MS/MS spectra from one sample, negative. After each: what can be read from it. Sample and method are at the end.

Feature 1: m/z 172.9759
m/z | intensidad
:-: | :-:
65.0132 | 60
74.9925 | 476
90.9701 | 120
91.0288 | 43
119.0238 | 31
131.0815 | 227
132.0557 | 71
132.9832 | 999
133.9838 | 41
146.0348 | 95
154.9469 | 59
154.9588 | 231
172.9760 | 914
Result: No annotation. It comes off at 18.6 min. Collision energy 35.

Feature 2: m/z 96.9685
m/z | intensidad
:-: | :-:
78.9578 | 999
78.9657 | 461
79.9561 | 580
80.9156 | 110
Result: Likely inorganic or metal-containing ion. Confidence 0.80. The spectrum may be mixed. It comes off at 18.7 min. Collision energy 35.

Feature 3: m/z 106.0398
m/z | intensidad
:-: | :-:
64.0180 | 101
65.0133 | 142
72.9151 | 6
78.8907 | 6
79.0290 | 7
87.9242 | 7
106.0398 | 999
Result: Small ions: 79.0290 C4H3N2-, 64.0180 C4H2N-. It comes off at 18.6 min. Collision energy 35.

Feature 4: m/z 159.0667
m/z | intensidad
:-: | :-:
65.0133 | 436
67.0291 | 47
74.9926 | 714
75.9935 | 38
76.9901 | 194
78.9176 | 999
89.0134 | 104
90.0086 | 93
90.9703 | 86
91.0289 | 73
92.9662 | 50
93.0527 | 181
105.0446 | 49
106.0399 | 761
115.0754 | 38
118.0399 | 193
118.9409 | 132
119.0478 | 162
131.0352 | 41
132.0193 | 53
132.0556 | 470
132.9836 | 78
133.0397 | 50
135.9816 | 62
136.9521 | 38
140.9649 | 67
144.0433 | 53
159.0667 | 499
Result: Tentative composition C8H7N4-. The call may need more than this one scan. It comes off at 18.5 min. Collision energy 35.

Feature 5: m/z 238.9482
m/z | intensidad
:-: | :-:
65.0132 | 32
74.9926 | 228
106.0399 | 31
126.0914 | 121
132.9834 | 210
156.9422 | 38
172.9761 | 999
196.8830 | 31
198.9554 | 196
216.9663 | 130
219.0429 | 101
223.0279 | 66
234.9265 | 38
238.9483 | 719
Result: Likely inorganic or metal-containing ion. Confidence 0.80. It comes off at 18.6 min. Collision energy 35.

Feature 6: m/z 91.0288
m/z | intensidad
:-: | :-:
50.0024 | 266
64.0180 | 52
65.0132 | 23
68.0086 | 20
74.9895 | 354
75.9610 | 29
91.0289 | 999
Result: Small ions: 64.0180 C4H2N-. The spectrum may be mixed. It comes off at 18.7 min. Collision energy 35.

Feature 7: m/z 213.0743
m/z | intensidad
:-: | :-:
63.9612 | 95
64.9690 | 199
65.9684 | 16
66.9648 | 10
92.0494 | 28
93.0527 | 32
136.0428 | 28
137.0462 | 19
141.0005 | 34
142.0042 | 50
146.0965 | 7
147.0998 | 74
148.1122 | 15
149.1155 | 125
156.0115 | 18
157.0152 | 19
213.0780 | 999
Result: Small ions: 92.0494 C6H6N-. The spectrum may be mixed. It comes off at 18.6 min. Collision energy 35.

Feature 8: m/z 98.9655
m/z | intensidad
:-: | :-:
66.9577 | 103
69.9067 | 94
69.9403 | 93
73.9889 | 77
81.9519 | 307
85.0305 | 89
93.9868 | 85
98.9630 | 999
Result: Likely inorganic or metal-containing ion. Confidence 0.65. It comes off at 18.6 min. Collision energy 35.

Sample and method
Acquired on: Q Exactive
Latitude and longitude as deposited: 48.15 N, 123.01 W
Dose: 90 nM
Setting: Puget Sound seawater, 8 m depth, summer
Time: 48 hours
Method: HILIC negative mode DDA
Treatment: 13C7,15N-labelled homarine
Material: marine particulate matter on filter
Study: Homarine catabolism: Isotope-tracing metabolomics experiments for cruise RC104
